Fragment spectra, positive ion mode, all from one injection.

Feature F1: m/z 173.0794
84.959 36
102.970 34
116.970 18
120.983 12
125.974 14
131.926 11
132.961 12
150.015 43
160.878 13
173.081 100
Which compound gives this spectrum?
Likely inorganic or metal-containing ion. A better scan would help confirm this. Eluted at 0.7 min.

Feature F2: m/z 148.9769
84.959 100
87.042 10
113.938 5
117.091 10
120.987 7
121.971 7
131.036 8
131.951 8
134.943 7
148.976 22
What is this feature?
Likely inorganic or metal-containing ion. A better scan would help confirm this. Eluted at 1.4 min.

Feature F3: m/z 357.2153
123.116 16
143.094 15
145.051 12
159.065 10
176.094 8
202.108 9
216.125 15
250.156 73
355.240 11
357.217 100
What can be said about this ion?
Candidate ion formulas, none certain: C21H29N2O3+ (score 0.08, explains 62%). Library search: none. Eluted at 2.3 min.

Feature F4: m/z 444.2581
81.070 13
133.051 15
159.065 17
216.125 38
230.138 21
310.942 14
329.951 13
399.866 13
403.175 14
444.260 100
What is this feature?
No confident formula. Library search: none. Eluted at 2.5 min.

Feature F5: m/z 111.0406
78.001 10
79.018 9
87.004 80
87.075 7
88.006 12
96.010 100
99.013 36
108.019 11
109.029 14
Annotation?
No confident formula. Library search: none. Eluted at 4.5 min.

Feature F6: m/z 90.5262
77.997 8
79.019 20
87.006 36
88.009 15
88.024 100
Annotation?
No confident formula. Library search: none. Eluted at 6.2 min.

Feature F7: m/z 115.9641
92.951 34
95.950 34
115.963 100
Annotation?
Likely inorganic or metal-containing ion. Eluted at 12.5 min.

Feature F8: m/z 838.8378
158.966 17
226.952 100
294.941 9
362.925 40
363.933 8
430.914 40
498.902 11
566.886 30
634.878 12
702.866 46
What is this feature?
Likely salt cluster ion: C12H8O20F6Na11+. Eluted at 14.7 min.

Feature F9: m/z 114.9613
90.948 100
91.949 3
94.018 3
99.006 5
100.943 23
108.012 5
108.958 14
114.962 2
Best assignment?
Likely inorganic or metal-containing ion. Eluted at 15.0 min.

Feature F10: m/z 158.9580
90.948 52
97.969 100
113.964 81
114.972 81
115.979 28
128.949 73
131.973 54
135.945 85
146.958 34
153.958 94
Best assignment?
Likely inorganic or metal-containing ion. Eluted at 15.0 min.

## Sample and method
Sample origin: Mus musculus
MS platform: maXis
Preparation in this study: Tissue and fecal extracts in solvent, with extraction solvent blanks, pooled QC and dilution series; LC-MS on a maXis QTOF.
Data set: CalTech murine model autism study
Keywords: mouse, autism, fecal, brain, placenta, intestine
